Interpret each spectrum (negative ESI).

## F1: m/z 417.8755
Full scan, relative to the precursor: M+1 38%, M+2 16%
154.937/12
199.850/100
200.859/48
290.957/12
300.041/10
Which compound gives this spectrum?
Reads as inorganic or metal-containing ion. RT = 330 s CE 21.5.

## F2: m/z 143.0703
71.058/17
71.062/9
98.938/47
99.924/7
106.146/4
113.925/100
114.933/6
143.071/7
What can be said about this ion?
Reads as inorganic or metal-containing ion. The spectrum may be mixed. RT = 328 s CE 21.5.

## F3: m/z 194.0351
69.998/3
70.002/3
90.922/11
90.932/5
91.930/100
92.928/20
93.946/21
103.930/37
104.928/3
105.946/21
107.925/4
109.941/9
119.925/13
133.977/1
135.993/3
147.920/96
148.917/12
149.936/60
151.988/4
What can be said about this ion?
Reads as inorganic or metal-containing ion. The spectrum may be mixed. RT = 330 s CE 21.5.

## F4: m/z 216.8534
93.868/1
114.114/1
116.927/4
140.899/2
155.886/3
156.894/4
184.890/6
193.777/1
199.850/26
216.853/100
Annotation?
Reads as inorganic or metal-containing ion. RT = 328 s CE 21.5.

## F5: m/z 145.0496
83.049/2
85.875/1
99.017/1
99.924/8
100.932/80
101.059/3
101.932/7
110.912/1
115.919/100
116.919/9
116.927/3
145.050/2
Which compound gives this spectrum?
Reads as inorganic or metal-containing ion. The spectrum may be mixed. RT = 331 s CE 21.5.

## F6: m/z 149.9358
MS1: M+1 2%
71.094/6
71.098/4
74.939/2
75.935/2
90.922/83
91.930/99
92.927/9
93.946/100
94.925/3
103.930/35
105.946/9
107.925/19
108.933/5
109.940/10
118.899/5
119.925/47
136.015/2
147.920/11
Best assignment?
Reads as inorganic or metal-containing ion. RT = 332 s CE 21.5.

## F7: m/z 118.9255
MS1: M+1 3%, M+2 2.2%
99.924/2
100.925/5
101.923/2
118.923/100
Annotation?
Reads as inorganic or metal-containing ion. RT = 329 s CE 21.5.

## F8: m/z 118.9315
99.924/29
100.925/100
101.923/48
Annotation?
Reads as inorganic or metal-containing ion. The spectrum may be mixed. RT = 330 s CE 21.5.

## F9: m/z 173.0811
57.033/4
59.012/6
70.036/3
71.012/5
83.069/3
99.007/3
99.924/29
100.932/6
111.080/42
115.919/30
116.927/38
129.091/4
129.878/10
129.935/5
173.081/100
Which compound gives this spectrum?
Reads as inorganic or metal-containing ion. RT = 328 s CE 21.5.

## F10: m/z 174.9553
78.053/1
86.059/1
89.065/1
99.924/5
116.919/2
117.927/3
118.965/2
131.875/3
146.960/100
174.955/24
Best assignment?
Reads as inorganic or metal-containing ion. RT = 329 s CE 21.5.

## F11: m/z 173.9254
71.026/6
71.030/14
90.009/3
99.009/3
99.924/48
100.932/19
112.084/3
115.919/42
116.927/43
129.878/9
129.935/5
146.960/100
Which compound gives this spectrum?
Reads as inorganic or metal-containing ion. RT = 331 s CE 21.5.

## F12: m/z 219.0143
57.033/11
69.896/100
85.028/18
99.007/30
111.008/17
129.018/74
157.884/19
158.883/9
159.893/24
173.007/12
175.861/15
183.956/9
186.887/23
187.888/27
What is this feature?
Reads as inorganic or metal-containing ion. A better scan would help confirm this. The spectrum may be mixed. RT = 331 s CE 21.5.

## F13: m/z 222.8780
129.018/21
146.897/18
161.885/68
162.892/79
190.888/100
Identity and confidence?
Reads as inorganic or metal-containing ion. RT = 327 s CE 21.5.

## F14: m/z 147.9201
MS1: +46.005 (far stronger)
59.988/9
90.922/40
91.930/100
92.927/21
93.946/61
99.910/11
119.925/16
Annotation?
Reads as inorganic or metal-containing ion. RT = 330 s CE 21.5.

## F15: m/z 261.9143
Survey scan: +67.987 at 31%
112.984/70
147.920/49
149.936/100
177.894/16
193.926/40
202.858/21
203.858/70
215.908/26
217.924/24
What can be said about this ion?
Reads as inorganic or metal-containing ion. RT = 330 s CE 21.5.

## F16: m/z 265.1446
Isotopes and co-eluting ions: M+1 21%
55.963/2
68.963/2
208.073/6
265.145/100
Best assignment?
Best ion formula, uncertain: C15H21O4-. RT = 327 s CE 21.5.
Fragment ions: m/z 265.145 C15H21O4- (precursor); m/z 208.073 C11H12O4-•

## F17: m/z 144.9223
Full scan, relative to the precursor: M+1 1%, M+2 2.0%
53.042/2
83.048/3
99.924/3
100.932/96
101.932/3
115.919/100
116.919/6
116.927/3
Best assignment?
Reads as inorganic or metal-containing ion. RT = 331 s CE 21.5.

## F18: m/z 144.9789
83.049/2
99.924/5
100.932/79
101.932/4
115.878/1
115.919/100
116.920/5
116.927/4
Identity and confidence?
Reads as inorganic or metal-containing ion. The spectrum may be mixed. RT = 328 s CE 21.5.

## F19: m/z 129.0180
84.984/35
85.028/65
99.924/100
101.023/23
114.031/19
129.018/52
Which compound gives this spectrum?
Reads as inorganic or metal-containing ion. The spectrum may be mixed. RT = 327 s CE 21.5.

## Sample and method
Organism: Solanum lycopersicum
Acquired on: Thermo Q Exactive Plus Orbitrap
Preparation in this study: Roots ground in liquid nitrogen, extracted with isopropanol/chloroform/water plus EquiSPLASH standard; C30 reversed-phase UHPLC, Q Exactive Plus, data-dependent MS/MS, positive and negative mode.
Sample: strain: Moneymaker; treatment: hypoxia (48 h waterlogging); method: C30 reversed phase, negative mode; extract: isopropanol/chloroform/methanol lipid extraction; material: roots
Dataset: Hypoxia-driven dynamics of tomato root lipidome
